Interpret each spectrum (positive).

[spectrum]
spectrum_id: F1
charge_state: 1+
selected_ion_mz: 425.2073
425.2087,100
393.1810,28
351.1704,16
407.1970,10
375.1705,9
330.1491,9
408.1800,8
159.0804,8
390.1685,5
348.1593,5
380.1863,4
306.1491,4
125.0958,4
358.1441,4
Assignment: Neutral losses: NH3 to 408.1800, CH4O to 393.1810, H2O + NH3 to 390.1685. By mass alone: 125.0958 C8H13O+. No confident formula. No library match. Elutes at 8.1 min.

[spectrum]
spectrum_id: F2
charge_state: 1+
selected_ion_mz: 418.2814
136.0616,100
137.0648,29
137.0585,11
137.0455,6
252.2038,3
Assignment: Ion C22H36N5O3+, likely [M+H]+ of C22H35N5O3; structure open. (p = 0.73). Elutes at 8.1 min.
Fragment ions: 136.0616: C5H6N5+; 137.0455: C5H5N4O+; 137.0585: C8H9O2+

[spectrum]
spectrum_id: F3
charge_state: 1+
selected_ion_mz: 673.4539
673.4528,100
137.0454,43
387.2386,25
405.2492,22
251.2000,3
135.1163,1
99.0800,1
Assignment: By mass alone: 137.0454 C5H5N4O+. Ranked ion formulas (unconfirmed): C37H61N4O7+ 0.35. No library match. Elutes at 8.2 min.

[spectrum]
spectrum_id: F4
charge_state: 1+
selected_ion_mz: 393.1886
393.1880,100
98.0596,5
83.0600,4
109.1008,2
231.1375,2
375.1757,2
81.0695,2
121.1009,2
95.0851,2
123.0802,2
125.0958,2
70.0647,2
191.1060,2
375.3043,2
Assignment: By mass alone: 125.0958 C8H13O+, 123.0802 C8H11O+, 121.1009 C9H13+, 109.1008 C8H13+, 98.0596 C5H8NO+, 95.0851 C7H11+, 83.0600 C4H7N2+, 81.0695 C6H9+, 70.0647 C4H8N+. Possible markers: 70.0647 (proline immonium). Ranked ion formulas (unconfirmed): C17H25N6O5+ 0.27. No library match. Elutes at 8.2 min.

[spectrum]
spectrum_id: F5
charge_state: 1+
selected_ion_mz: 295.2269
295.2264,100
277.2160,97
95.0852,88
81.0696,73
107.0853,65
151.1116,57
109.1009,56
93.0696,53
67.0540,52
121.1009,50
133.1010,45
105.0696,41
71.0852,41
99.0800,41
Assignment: Ion C18H31O3+, likely [M+H]+ of C18H30O3; structure open. Class: Fatty Acyls. (p = 0.80). Elutes at 8.3 min.
Fragment ions: 67.0540: C5H7+; 71.0852: C5H11+; 81.0696: C6H9+; 93.0696: C7H9+; 95.0852: C7H11+; 99.0800: C6H11O+; 105.0696: C8H9+; 107.0853: C8H11+; 109.1009: C8H13+; 121.1009: C9H13+; 133.1010: C10H13+; 151.1116: C10H15O+; 277.2160: C18H29O2+; 295.2264: C18H31O3+ (precursor)

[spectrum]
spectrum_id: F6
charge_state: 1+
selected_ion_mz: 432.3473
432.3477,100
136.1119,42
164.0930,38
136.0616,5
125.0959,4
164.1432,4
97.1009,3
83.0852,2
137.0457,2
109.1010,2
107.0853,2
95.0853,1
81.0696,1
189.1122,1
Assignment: Tentative composition C27H46NO3+. This spectrum alone may not be enough to confirm it. Elutes at 8.3 min.

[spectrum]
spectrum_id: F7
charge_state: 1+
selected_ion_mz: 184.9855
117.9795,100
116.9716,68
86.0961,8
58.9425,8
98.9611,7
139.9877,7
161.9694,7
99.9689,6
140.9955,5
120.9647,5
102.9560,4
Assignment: Likely inorganic or metal-containing ion. (p = 0.80). Elutes at 8.3 min.

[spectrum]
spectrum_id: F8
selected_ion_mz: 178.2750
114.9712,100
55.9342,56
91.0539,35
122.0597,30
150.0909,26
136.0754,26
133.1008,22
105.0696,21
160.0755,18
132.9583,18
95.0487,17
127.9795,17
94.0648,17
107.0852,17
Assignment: No confident formula. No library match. Elutes at 8.3 min.

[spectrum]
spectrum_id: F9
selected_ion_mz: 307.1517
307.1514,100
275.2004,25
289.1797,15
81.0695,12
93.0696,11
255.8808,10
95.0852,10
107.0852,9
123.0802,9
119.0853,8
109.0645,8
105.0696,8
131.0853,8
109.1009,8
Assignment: Ion formula C15H24NaO5+; adduct and structure open. This ion alone may not settle the call. (p = 0.97). Elutes at 8.3 min.
Fragment ions: 81.0695: C6H9+; 93.0696: C7H9+; 95.0852: C7H11+; 105.0696: C8H9+; 107.0852: C8H11+; 109.0645: C7H9O+; 109.1009: C8H13+; 119.0853: C9H11+; 123.0802: C8H11O+; 131.0853: C10H11+; 307.1514: C15H24NaO5+ (precursor)

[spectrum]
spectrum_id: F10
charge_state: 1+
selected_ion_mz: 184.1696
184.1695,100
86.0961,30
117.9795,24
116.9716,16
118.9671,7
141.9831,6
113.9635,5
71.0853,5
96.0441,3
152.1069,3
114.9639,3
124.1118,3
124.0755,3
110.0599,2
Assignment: Ion C11H22NO+, likely [M+H]+ of C11H21NO; structure open. Elutes at 8.4 min.

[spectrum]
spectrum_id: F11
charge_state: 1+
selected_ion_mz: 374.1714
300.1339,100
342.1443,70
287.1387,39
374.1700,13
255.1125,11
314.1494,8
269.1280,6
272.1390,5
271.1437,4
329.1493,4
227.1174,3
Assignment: Ion C19H24N3O5+, likely [M+H]+ of C19H23N3O5; structure open. (p = 0.73). Elutes at 8.4 min.
Fragment ions: 255.1125: C15H15N2O2+; 269.1280: C16H17N2O2+; 271.1437: C16H19N2O2+; 272.1390: C15H18N3O2+; 287.1387: C16H19N2O3+; 300.1339: C16H18N3O3+; 314.1494: C17H20N3O3+; 342.1443: C18H20N3O4+; 374.1700: C19H24N3O5+ (precursor)

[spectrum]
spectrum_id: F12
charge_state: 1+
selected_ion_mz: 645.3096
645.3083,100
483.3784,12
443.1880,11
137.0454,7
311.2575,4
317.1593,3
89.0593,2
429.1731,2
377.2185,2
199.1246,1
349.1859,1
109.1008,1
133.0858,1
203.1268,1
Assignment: By mass alone: 137.0454 C5H5N4O+, 133.0858 C6H13O3+, 109.1008 C8H13+, 89.0593 C4H9O2+. Possible markers: 89.0593 (polyethylene glycol unit). No confident formula. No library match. Elutes at 8.4 min.

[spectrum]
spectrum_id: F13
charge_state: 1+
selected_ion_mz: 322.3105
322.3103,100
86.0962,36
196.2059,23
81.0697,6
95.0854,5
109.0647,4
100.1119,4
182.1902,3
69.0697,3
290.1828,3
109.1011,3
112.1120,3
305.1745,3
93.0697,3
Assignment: Tentative composition C21H40NO+. (p = 0.79). Elutes at 8.4 min.
Fragment ions: 69.0697: C5H9+; 81.0697: C6H9+; 86.0962: C5H12N+; 93.0697: C7H9+; 95.0854: C7H11+; 100.1119: C6H14N+; 109.0647: C7H9O+; 109.1011: C8H13+; 112.1120: C7H14N+; 182.1902: C12H24N+; 196.2059: C13H26N+; 322.3103: C21H40NO+ (precursor)

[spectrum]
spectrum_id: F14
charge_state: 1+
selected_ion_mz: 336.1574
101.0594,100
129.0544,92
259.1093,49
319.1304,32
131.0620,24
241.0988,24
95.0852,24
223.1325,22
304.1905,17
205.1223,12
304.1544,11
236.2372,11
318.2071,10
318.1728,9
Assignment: Ion C15H27ClNO5+, likely [M+NH4]+ of C15H23ClO5; structure open. (p = 0.77). Elutes at 8.4 min.
Fragment ions: 95.0852: C7H11+; 101.0594: C5H9O2+; 129.0544: C6H9O3+; 131.0620: C7H12Cl+; 205.1223: C13H17O2+; 223.1325: C13H19O3+; 241.0988: C13H18ClO2+; 259.1093: C13H20ClO3+; 319.1304: C15H24ClO5+

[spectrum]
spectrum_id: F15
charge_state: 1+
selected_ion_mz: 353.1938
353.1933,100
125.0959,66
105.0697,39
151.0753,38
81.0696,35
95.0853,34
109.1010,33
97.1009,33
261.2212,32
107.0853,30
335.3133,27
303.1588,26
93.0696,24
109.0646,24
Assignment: By mass alone: 151.0753 C9H11O2+, 125.0959 C8H13O+, 109.1010 C8H13+, 109.0646 C7H9O+, 107.0853 C8H11+, 105.0697 C8H9+, 97.1009 C7H13+, 95.0853 C7H11+, 93.0696 C7H9+, 81.0696 C6H9+. Ranked ion formulas (unconfirmed): C17H30NaO6+ 0.30. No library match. Elutes at 8.4 min.

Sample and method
Mass spectrometer: Orbitrap Fusion Lumos
Preparation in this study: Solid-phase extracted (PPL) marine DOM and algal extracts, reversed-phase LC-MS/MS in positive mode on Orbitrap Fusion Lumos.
Material: algal extract
Method: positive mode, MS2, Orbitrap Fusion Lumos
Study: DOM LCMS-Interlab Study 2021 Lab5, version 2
